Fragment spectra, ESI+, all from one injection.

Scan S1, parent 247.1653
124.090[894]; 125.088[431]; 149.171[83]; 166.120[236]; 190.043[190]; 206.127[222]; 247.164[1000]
Composition C12H19N6+; not identified further. This scan alone may not settle the call. Much of the strong signal is not assigned to this ion. Eluted at 8.0 min.

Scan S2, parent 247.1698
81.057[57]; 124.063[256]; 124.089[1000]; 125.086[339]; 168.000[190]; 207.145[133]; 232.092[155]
Ion formula probably C16H23O2+. This scan alone may not settle the call. Eluted at 8.0 min.

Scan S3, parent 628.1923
223.059[342] = C11H11O5+; 224.067[82]; 225.048[245]; 226.041[104]; 227.033[96] = C13H7O4+; 266.998[90] = C7H7O11+; 267.983[78]; 268.977[71] = C6H5O12+; 283.028[70] = C8H11O11+; 284.997[156]; 285.020[147]; 299.060[340] = C9H15O11+; 303.018[129] = C7H11O13+; 306.001[93]; 342.966[72]; 355.070[423]; 355.187[107] = C22H27O4+; 356.076[148]; 357.090[71]; 358.065[118] = C10H16NO13+; 359.031[71]; 371.105[1000]; 372.047[93]; 372.092[579] = C15H18NO10+; 373.096[196]; 445.120[185] = C15H25O15+; 445.937[72]; 446.118[122] = C14H24NO15+
Ion formula probably C27H34NO16+. Another ion of the same compound would help confirm this. Confidence 0.58. Eluted at 8.2 min.

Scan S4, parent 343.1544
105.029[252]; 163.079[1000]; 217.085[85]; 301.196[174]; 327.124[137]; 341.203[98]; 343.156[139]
Likely Di(propylene glycol) dibenzoate, CC(COCC(C)OC(=O)c1ccccc1)OC(=O)c1ccccc1 (C20H22O5, [M+H]+). Much of the strong signal is not assigned to this ion. Eluted at 8.3 min.

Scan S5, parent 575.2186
157.098[120]; 169.192[112]; 193.137[62]; 233.076[150]; 244.973[93]; 261.112[575]; 261.286[100]; 275.199[142]; 291.225[85]; 295.244[225] = C22H31+; 302.215[83]; 319.220[137]; 337.040[75]; 337.074[947] = C19H13O6+; 337.107[1000]; 338.016[198]; 338.048[68]; 338.069[100]; 338.108[55]; 342.025[97]; 365.137[760]; 366.093[112]; 366.138[107]; 368.149[62]; 539.714[62]; 553.752[107]; 572.513[135]; 573.466[80]
Likely formula C31H36O9 ([M+Na]+, ion C31H36NaO9+). This scan alone may not settle the call. Confidence 0.71. Eluted at 8.3 min.

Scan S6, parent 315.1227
105.030[164]; 149.022[71] = C8H5O3+; 149.058[1000] = C9H9O2+; 170.152[73]; 190.904[77]; 249.928[82]; 298.133[34]; 313.321[32]
Likely Diethylene glycol dibenzoate, O=C(OCCOCCOC(=O)c1ccccc1)c1ccccc1 (C18H18O5, [M+H]+). Confidence 0.76. Eluted at 8.4 min.
Candidates for C18H18O5 [M+H]+, with the chance of each: Diethylene glycol dibenzoate, O=C(OCCOCCOC(=O)c1ccccc1)c1ccccc1 76%; not listed 24%

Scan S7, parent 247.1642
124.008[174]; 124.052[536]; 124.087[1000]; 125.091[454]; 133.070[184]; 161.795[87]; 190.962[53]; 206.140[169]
Ion formula probably C12H19N6+. This scan alone may not settle the call. Eluted at 8.6 min.

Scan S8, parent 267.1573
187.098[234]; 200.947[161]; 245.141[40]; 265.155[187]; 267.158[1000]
Ion formula probably C15H23O4+. This scan alone may not settle the call. Eluted at 8.6 min.

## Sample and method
MS platform: maXis
Method: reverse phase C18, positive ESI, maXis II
Run type: blank
Data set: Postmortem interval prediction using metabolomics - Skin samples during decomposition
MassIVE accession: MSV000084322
